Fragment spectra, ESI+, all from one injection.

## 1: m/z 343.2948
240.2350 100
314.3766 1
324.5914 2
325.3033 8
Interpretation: Ion formula probably C19H39N2O3+. This scan alone may not settle the call. Some main peaks are unassigned, so the spectrum may be mixed. Retention 3947 s. Energy setting: 35.

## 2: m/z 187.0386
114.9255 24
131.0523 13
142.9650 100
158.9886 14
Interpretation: Likely inorganic or metal-containing ion. Estimated probability 0.65. Retention 4003 s. Energy setting: 35.

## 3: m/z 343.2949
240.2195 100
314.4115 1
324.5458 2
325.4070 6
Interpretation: Ion formula probably C19H39N2O3+. This scan alone may not settle the call. Estimated probability 0.88. Retention 3937 s. Energy setting: 35.

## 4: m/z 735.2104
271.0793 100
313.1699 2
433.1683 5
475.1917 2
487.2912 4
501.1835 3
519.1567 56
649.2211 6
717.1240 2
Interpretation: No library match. Ranked ion formulas (unconfirmed): C30H43N2O15S2+, score 0.25. Retention 3491 s. Energy setting: 35.

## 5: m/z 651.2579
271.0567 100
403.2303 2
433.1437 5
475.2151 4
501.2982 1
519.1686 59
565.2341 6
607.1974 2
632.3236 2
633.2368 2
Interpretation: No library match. Ranked ion formulas (unconfirmed): C31H43N2O11S+, score 0.17. The spectrum may be mixed. Retention 3188 s. Energy setting: 35.

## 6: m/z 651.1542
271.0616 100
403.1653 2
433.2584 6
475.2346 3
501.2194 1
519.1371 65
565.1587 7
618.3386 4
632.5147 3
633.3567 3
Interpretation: Ion formula C29H31O17+; adduct and structure open. This scan alone may not settle the call. Retention 3885 s. Energy setting: 35.

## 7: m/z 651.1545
271.0958 100 C16H15O4+
403.2110 2
433.1347 6 C18H25O12+
475.2281 3
501.1930 1
519.1281 62 C28H23O10+
565.2075 5
607.3638 1
633.2499 1
Interpretation: Ion formula C29H31O17+; adduct and structure open. This scan alone may not settle the call. Estimated probability 0.96. Retention 3507 s. Energy setting: 35.

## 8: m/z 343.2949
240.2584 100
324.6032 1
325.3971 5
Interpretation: Ion formula probably C19H39N2O3+. This scan alone may not settle the call. Some main peaks are unassigned, so the spectrum may be mixed. Retention 3939 s. Energy setting: 35.

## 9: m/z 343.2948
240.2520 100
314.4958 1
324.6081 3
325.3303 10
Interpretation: Ion formula probably C19H39N2O3+. This scan alone may not settle the call. Retention 3950 s. Energy setting: 35.

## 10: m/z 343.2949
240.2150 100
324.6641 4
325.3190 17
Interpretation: Ion formula probably C19H39N2O3+. This scan alone may not settle the call. Some main peaks are unassigned, so the spectrum may be mixed. Retention 3952 s. Energy setting: 35.

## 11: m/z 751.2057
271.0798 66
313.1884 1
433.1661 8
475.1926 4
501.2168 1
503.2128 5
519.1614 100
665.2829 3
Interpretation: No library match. Ranked ion formulas (unconfirmed): C32H40NaO19+, score 0.87. Top candidate: [M+Na]+ of C32H40O19. If C32H40NaO19+: peaks explained: 519.1614 C27H28NaO9+, 503.2128 C23H35O12+, 271.0798 C10H16NaO7+. Retention 3103 s. Energy setting: 35.

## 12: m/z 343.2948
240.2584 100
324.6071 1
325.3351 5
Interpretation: Ion formula probably C19H39N2O3+. This scan alone may not settle the call. Some main peaks are unassigned, so the spectrum may be mixed. Retention 3941 s. Energy setting: 35.

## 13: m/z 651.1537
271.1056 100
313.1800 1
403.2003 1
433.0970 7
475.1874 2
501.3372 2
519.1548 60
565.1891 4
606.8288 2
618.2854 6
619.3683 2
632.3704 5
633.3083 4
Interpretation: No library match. No formula scored well. Retention 3984 s. Energy setting: 35.

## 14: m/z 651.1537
271.0974 100 C16H15O4+
403.2489 3
411.3752 1
433.0637 4
475.1747 4
483.1896 1
501.3097 1
519.2371 63
565.1345 7
607.3899 1
618.2514 3
632.4551 2
633.4386 3
Interpretation: Ion formula C29H31O17+; adduct and structure open. This scan alone may not settle the call. Estimated probability 0.98. Retention 3851 s. Energy setting: 35.

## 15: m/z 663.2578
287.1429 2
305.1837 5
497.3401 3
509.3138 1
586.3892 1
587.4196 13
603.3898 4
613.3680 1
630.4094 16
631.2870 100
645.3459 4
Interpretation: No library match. Ranked ion formulas (unconfirmed): C32H43N2O11S+, score 0.14. Retention 3919 s. Energy setting: 35.

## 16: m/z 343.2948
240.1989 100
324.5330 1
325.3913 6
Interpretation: Ion formula probably C19H39N2O3+. Some main peaks are unassigned, so the spectrum may be mixed. Retention 3946 s. Energy setting: 35.

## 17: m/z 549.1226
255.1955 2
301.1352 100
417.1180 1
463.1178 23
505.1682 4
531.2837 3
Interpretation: Ion formula probably C25H25O14+. This scan alone may not settle the call. Some main peaks are unassigned, so the spectrum may be mixed. Retention 3059 s. Energy setting: 35.

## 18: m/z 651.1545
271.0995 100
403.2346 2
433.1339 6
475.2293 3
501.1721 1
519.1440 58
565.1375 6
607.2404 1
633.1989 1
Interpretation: Ion formula probably C29H31O17+. This scan alone may not settle the call. Some main peaks are unassigned, so the spectrum may be mixed. Retention 3074 s. Energy setting: 35.

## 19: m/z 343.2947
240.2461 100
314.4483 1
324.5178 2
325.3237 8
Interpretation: Ion formula probably C19H39N2O3+. This scan alone may not settle the call. Retention 3935 s. Energy setting: 35.

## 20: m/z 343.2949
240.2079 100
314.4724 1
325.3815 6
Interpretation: Ion formula probably C19H39N2O3+. This scan alone may not settle the call. Estimated probability 0.77. Retention 3943 s. Energy setting: 35.

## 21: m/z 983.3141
313.1006 4 C25H13+
348.9807 2
367.1474 4
384.9483 4
403.3307 4
433.1469 5 C20H26NaO9+
501.1712 1
519.2509 100
522.0345 2
571.2377 3
634.5451 1
717.5191 3
735.2921 17
819.4218 3
827.3627 1
837.3927 3
849.4557 2
878.1228 2
922.6917 2
950.4863 4
964.5474 4
965.3766 4
Interpretation: Ion formula probably C46H56NaO22+. Estimated probability 0.64. Retention 3583 s. Energy setting: 35.

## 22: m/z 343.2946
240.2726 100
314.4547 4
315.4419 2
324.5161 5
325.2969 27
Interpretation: Ion formula probably C19H39N2O3+. This scan alone may not settle the call. Some main peaks are unassigned, so the spectrum may be mixed. Retention 3954 s. Energy setting: 35.

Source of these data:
Listed for the study as a whole: Petroselinum crispum, blank sample
Acquired on: LTQ-FT (Thermo Fisher Scientific)
Sample metadata: tissue: shoot; treatment: cultivation shelf grown, 15N labeled; cultivar: Paramount
Data set: LC-MS analysis of parsley
